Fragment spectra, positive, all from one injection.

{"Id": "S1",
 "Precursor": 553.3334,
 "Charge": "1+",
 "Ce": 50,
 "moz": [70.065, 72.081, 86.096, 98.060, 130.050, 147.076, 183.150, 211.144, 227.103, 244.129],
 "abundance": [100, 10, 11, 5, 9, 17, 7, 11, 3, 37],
 "ion": ["C4H8N+", "C4H10N+", "C5H12N+", "C5H8NO+", "C5H8NO3+", "C5H11N2O3+", "C10H19N2O+", "C11H19N2O2+", "", "C10H18N3O4+"]}
Assignment: [M+H]+ of C26H44N6O7; a weak lead is CC(C)CC(N)C(=O)N1CCCC1C(=O)NC(C(=O)N1CCCC1C(=O)NC(CCC(N)=O)C(=O)O)C(C)C or something close to it. Confidence 0.53. It comes off at 6.6 min.
Chance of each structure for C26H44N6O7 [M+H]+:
  CC(C)CC(N)C(=O)N1CCCC1C(=O)NC(C(=O)N1CCCC1C(=O)NC(CCC(N)=O)C(=O)O)C(C)C, p=53%
  something else, p=47%

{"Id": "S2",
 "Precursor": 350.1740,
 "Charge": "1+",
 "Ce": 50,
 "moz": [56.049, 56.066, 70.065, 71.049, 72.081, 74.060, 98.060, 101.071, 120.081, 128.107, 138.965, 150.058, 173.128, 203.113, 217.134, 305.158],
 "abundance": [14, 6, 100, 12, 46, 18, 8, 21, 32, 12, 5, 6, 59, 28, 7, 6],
 "ion": ["C3H6N+", "", "C4H8N+", "C4H7O+", "C4H10N+", "C3H8NO+", "C5H8NO+", "C4H9N2O+", "C8H10N+", "C7H14NO+", "", "C5H12NO2S+", "C8H17N2O2+", "", "C13H17N2O+", ""]}
Assignment: [M+H]+ of C14H27N3O5S; a weak lead is Thr-Val-Met, CSCCC(NC(=O)C(NC(=O)C(N)C(C)O)C(C)C)C(=O)O or something close to it. Class: Carboxylic acids and derivatives. Confidence 0.63. It comes off at 6.5 min.
Chance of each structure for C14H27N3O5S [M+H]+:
  Thr-Val-Met, CSCCC(NC(=O)C(NC(=O)C(N)C(C)O)C(C)C)C(=O)O, p=63%
  Val-Thr-Met, CSCCC(NC(=O)C(NC(=O)C(N)C(C)C)C(C)O)C(=O)O, p=5%
  something else, p=32%

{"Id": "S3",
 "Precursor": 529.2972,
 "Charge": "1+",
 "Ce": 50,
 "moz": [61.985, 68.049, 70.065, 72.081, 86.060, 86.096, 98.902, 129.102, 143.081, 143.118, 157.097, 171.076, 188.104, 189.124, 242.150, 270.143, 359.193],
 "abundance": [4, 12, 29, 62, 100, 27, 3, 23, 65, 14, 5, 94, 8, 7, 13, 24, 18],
 "ion": ["", "C4H6N+", "C4H8N+", "C4H10N+", "C4H8NO+", "C5H12N+", "", "C6H13N2O+", "C6H11N2O2+", "C7H15N2O+", "C7H13N2O2+", "C7H11N2O3+", "", "C8H17N2O3+", "C11H20N3O3+", "C10H18N6O3+•", "C15H27N4O6+"]}
Assignment: Likely formula C23H40N6O8 ([M+H]+, ion C23H41N6O8+). Class: Carboxylic acids and derivatives. Confidence 0.89. It comes off at 6.6 min.

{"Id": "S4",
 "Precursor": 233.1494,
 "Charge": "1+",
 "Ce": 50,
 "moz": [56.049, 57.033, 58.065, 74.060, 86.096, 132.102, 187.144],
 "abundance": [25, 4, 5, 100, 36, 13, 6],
 "ion": ["C3H6N+", "C3H5O+", "C3H8N+", "C3H8NO+", "C5H12N+", "C6H14NO2+", "C9H19N2O2+ (CH2O2 lost)"]}
Assignment: Likely formula C10H20N2O4 ([M+H]+, ion C10H21N2O4+). Class: Carboxylic acids and derivatives. Confidence 0.99. It comes off at 6.6 min.
Chance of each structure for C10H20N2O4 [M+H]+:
  Threonylleucine, CC(C)CC(NC(=O)C(N)C(C)O)C(=O)O, p=30%
  Thr-Ile, CCC(C)C(NC(=O)C(N)C(C)O)C(=O)O, p=10%
  something else, p=60%

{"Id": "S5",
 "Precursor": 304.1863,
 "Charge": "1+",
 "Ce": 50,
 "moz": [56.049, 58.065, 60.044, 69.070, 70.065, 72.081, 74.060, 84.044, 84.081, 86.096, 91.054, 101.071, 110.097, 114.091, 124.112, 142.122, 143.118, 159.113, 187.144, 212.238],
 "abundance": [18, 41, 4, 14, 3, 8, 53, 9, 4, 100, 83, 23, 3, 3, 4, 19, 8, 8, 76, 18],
 "ion": ["C3H6N+", "C3H8N+", "", "C5H9+", "", "C4H10N+", "C3H8NO+", "C4H6NO+", "C5H10N+", "C5H12N+", "C7H7+", "C4H9N2O+", "", "", "", "C8H16NO+", "C7H15N2O+", "C7H15N2O2+", "C9H19N2O2+", ""]}
Assignment: [M+H]+ of C13H25N3O5; a weak lead is Thr-Ile-Ala, CCC(C)C(NC(=O)C(N)C(C)O)C(=O)NC(C)C(=O)O or something close to it. Confidence 0.61. It comes off at 6.6 min.
Chance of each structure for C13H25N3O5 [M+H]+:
  Thr-Ile-Ala, CCC(C)C(NC(=O)C(N)C(C)O)C(=O)NC(C)C(=O)O, p=61%
  Thr-Leu-Ala, CC(C)CC(NC(=O)C(N)C(C)O)C(=O)NC(C)C(=O)O, p=4%
  Thr-Ala-Ile, CCC(C)C(NC(=O)C(C)NC(=O)C(N)C(C)O)C(=O)O, p=3%
  something else, p=32%

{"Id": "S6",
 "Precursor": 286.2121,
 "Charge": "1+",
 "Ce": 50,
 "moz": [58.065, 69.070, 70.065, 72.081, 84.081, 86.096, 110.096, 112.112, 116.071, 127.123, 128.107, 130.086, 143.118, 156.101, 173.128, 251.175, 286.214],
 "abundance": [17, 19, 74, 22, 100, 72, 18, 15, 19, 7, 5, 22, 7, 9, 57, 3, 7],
 "ion": ["C3H8N+", "C5H9+", "C4H8N+", "C4H10N+", "C5H10N+", "C5H12N+", "C7H12N+", "C7H14N+", "C5H10NO2+", "C7H15N2+", "C7H14NO+", "C6H12NO2+", "C7H15N2O+", "C8H14NO2+", "C8H17N2O2+", "", "precursor"]}
Assignment: Tentative composition C14H28N3O3+. Confidence 0.82. It comes off at 6.6 min.

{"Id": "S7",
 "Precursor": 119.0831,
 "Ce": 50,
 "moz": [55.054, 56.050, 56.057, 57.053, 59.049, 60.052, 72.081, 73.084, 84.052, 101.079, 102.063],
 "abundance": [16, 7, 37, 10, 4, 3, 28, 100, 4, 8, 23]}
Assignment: Low-mass fragments fit 72.081 C4H10N+, 56.050 C3H6N+, 55.054 C4H7+. The spectrum may be mixed. It comes off at 6.6 min.

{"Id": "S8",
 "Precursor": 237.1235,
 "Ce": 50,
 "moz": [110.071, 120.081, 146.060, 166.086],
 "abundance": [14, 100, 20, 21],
 "ion": ["", "C8H10N+", "C9H8NO+ (C3H9NO2 lost)", "C9H12NO2+ (C3H5NO lost)"]}
Assignment: Tentative composition C12H17N2O3+. Class: Carboxylic acids and derivatives. Confidence 0.52. It comes off at 6.6 min.

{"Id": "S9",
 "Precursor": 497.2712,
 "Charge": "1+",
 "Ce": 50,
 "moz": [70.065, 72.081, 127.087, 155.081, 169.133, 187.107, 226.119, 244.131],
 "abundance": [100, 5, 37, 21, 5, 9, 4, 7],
 "ion": ["C4H8N+", "C4H10N+", "C6H11N2O+", "C7H11N2O2+", "C9H17N2O+", "C8H15N2O3+", "C10H16N3O3+", ""]}
Assignment: [M+H]+ of C22H36N6O7; a weak lead is CC(NC(=O)C1CCCN1C(=O)CNC(=O)C(NC(=O)C1CCCN1C(=O)CN)C(C)C)C(=O)O or something close to it. Class: Polypeptides. Confidence 0.55. It comes off at 6.6 min.
Chance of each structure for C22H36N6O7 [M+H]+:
  CC(NC(=O)C1CCCN1C(=O)CNC(=O)C(NC(=O)C1CCCN1C(=O)CN)C(C)C)C(=O)O, p=55%
  something else, p=45%

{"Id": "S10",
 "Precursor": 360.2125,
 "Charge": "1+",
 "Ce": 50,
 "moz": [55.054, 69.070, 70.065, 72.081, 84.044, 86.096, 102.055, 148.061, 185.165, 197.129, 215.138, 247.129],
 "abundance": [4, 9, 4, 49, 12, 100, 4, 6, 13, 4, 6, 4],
 "ion": ["C4H7+", "C5H9+", "C4H8N+", "C4H10N+", "C4H6NO+", "C5H12N+", "C4H8NO2+", "C5H10NO4+", "C10H21N2O+", "C10H17N2O2+", "C10H19N2O3+", "C10H19N2O5+"]}
Assignment: [M+H]+ of C16H29N3O6; a weak lead is Ile-Val-Glu, CCC(C)C(N)C(=O)NC(C(=O)NC(CCC(=O)O)C(=O)O)C(C)C or something close to it. Class: Polypeptides. Confidence 0.52. It comes off at 6.6 min.
Chance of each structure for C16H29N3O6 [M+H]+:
  Ile-Val-Glu, CCC(C)C(N)C(=O)NC(C(=O)NC(CCC(=O)O)C(=O)O)C(C)C, p=42%
  Leu-Val-Glu, CC(C)CC(N)C(=O)NC(C(=O)NC(CCC(=O)O)C(=O)O)C(C)C, p=6%
  Val-Ile-Glu, CCC(C)C(NC(=O)C(N)C(C)C)C(=O)NC(CCC(=O)O)C(=O)O, p=4%
  something else, p=48%

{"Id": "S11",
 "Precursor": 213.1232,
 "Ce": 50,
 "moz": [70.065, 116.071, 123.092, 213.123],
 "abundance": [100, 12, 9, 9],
 "ion": ["C4H8N+", "C5H10NO2+ (C5H7NO lost)", "C7H11N2+ (C3H6O3 lost)", "precursor"]}
Assignment: [M+H]+ of C10H16N2O3; a weak lead is Pro-Pro, O=C(O)C1CCCN1C(=O)C1CCCN1 or something close to it. Class: Carboxylic acids and derivatives. Confidence 0.58. It comes off at 6.6 min.
Chance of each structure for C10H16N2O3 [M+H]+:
  Pro-Pro, O=C(O)C1CCCN1C(=O)C1CCCN1, p=58%
  something else, p=42%

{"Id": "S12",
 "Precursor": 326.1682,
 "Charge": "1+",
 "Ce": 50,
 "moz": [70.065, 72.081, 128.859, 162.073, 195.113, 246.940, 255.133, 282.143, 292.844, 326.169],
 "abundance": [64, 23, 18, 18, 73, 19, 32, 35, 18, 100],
 "ion": ["C4H8N+", "C4H10N+", "", "", "C10H15N2O2+", "", "C12H19N2O4+ (CH6NNaO lost)", "C11H21N3NaO4+ (C2H4O lost)", "", "precursor"]}
Assignment: Likely formula C13H25N3O5 ([M+Na]+, ion C13H25N3NaO5+). A better scan would help confirm this. Confidence 0.78. It comes off at 6.5 min.

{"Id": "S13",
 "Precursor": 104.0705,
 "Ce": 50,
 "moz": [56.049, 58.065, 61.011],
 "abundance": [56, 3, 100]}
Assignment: Likely formula C4H9NO2 ([M+H]+, ion C4H10NO2+). Much of the strong signal is not assigned to this ion. The spectrum may be mixed. It comes off at 6.5 min.

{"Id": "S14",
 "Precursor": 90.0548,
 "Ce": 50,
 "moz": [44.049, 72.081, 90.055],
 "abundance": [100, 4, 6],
 "ion": ["C2H6N+ (CH2O2 lost)", "", "precursor"]}
Assignment: Tentatively Alanine, CC(N)C(=O)O (C3H7NO2, [M+H]+). Class: Carboxylic acids and derivatives. Confidence 0.51. It comes off at 6.6 min.
Chance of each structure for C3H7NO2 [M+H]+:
  Alanine, CC(N)C(=O)O, p=51%
  Sarcosine, CNCC(=O)O, p=13%
  something else, p=36%

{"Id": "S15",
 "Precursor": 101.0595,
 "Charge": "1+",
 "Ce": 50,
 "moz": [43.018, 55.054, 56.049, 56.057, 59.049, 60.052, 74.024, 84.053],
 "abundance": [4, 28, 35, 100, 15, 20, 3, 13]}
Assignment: Likely formula C5H8O2 ([M+H]+, ion C5H9O2+). Much of the strong signal is not assigned to this ion. It comes off at 6.6 min.

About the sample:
Organism or sample type: Escherichia coli
Mass spectrometer: Thermo Orbitrap Exploris 240
Sample: treatment: untreated growth control; material: culture supernatant; time: 4 h; strain: clinical isolate
Data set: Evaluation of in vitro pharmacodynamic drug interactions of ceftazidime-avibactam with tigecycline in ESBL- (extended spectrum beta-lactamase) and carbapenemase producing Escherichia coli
